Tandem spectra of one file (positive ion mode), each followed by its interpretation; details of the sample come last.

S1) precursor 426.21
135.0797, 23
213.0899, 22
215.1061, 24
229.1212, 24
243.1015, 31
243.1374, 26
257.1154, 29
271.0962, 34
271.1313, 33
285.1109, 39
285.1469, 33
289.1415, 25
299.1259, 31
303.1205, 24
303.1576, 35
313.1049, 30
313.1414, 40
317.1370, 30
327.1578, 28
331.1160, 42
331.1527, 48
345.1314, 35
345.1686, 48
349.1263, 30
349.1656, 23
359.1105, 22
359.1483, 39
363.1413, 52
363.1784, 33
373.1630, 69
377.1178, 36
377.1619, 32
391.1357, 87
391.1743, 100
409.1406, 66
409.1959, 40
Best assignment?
Fragments with one fitting formula: 135.0797 C9H11O+. No confident formula. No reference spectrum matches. Eluted at 359 s.

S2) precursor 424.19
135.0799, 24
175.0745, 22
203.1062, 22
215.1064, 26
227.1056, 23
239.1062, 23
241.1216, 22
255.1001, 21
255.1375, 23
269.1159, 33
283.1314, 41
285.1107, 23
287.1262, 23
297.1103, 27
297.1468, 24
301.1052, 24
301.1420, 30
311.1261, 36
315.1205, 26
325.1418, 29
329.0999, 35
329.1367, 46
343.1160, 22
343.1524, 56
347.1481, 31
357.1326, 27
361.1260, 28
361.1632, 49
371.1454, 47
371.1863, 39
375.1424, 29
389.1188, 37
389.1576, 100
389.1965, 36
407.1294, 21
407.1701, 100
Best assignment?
Reads as metal adduct ion. Eluted at 355 s.

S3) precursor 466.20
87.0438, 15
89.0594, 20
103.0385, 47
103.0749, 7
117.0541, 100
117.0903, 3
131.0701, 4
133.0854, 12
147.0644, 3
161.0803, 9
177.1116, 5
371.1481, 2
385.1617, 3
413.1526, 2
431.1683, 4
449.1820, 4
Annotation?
Fragments with one fitting formula: 161.0803 C7H13O4+, 133.0854 C6H13O3+, 117.0541 C5H9O3+, 103.0749 C5H11O2+, 103.0385 C4H7O3+, 89.0594 C4H9O2+, 87.0438 C4H7O2+. Possible markers: 89.0594 (polyethylene glycol unit). No confident formula. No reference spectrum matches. Eluted at 356 s.

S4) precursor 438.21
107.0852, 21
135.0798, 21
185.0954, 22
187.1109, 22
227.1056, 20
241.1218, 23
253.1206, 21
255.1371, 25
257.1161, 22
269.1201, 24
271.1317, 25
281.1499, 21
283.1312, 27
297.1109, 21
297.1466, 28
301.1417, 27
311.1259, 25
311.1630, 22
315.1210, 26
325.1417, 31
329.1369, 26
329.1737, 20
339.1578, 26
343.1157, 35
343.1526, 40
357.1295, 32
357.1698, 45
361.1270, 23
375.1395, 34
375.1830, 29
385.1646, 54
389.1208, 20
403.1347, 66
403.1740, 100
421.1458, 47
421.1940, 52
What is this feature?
Fragments with one fitting formula: 135.0798 C9H11O+, 107.0852 C8H11+. No confident formula. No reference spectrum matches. Eluted at 356 s.

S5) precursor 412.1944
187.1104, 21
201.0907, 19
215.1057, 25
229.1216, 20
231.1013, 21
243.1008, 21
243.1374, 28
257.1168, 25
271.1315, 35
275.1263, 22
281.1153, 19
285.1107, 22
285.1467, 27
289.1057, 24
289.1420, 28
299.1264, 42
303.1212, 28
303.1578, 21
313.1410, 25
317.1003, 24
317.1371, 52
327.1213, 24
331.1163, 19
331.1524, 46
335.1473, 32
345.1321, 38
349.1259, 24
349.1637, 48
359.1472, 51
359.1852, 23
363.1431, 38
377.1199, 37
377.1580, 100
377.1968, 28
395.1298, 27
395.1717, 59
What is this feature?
No confident formula. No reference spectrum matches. Eluted at 358 s.

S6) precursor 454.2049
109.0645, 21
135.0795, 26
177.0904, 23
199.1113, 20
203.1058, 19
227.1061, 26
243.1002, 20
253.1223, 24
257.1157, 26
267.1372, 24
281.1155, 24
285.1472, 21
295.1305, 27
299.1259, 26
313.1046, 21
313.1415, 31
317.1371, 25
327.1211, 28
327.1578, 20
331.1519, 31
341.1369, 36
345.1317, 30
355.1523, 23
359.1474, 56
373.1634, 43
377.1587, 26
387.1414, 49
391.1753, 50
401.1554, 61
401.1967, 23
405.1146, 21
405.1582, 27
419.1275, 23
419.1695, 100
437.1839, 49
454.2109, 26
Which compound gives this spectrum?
Fragments with one fitting formula: 109.0645 C7H9O+. No confident formula. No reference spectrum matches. Eluted at 358 s.

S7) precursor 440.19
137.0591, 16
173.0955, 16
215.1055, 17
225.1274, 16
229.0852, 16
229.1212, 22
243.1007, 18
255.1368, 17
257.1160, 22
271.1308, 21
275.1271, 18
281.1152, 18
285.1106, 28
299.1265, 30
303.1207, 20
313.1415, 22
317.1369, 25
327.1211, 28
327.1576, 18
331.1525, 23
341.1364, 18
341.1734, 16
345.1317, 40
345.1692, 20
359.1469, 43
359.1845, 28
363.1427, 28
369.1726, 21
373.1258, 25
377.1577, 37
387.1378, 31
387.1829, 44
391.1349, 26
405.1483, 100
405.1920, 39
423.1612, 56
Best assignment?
No confident formula. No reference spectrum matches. Eluted at 356 s.

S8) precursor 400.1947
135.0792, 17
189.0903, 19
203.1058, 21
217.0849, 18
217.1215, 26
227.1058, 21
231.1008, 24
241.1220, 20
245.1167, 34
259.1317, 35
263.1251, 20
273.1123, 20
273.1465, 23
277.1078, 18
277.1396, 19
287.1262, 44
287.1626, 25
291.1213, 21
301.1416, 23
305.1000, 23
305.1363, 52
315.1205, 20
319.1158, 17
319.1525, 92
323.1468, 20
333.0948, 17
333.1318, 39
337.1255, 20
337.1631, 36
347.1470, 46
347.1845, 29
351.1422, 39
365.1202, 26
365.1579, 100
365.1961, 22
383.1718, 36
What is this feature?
No confident formula. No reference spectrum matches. Eluted at 359 s.

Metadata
Source given for the study: environmental samples
Instrument: Q Exactive
Material: soil dissolved organic matter
Method: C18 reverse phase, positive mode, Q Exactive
Setting: Amazon rain-forest soil
Extract: solid phase extraction (PPL), methanol
Data set: Soil DOM
Accession: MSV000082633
